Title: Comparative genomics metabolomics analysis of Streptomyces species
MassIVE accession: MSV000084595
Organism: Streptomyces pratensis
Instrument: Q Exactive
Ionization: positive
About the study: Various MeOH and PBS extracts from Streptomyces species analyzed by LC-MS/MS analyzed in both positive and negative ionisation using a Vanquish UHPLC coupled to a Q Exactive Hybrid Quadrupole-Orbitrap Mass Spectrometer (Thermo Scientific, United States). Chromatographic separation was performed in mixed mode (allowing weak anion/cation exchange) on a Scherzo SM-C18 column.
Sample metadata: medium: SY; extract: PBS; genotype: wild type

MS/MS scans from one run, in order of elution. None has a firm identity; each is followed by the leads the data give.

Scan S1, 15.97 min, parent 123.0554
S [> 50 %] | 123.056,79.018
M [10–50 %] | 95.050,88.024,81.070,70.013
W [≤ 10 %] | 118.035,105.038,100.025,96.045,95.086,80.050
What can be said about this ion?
Main product ions: 96.045 C5H6NO+, 80.050 C5H6N+, 79.018 C5H3O+. [M+H]+ of C6H6N2O; best candidate, uncertain: Nicotinamide, NC(=O)c1cccnc1. Likely class: Pyridines and derivatives. Confidence 0.51.
Possible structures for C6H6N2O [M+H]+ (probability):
- Nicotinamide, NC(=O)c1cccnc1 (51%)
- other (49%)

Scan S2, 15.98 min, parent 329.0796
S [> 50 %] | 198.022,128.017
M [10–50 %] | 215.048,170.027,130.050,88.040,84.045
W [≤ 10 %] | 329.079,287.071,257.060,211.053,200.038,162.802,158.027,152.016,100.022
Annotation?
Ranked ion formulas (unconfirmed): C13H17N2O6S+, score 0.42. Low-mass fragments fit 130.050 C5H8NO3+, 88.040 C3H6NO2+, 84.045 C4H6NO+.

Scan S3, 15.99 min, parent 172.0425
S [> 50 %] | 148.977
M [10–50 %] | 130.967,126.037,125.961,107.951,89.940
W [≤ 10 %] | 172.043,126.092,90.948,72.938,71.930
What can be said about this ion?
Best ion formula, uncertain: C7H10NO2S+. This spectrum alone may not be enough to confirm it. Much of the strong signal is not assigned to this ion.

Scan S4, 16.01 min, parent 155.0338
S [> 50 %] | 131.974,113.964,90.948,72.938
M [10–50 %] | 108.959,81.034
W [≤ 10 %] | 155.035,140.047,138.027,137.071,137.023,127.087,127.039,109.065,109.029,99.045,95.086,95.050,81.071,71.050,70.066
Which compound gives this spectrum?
Composition C7H7O4+; not identified further. Another ion of the same compound would help confirm this. Much of the strong signal is not assigned to this ion.
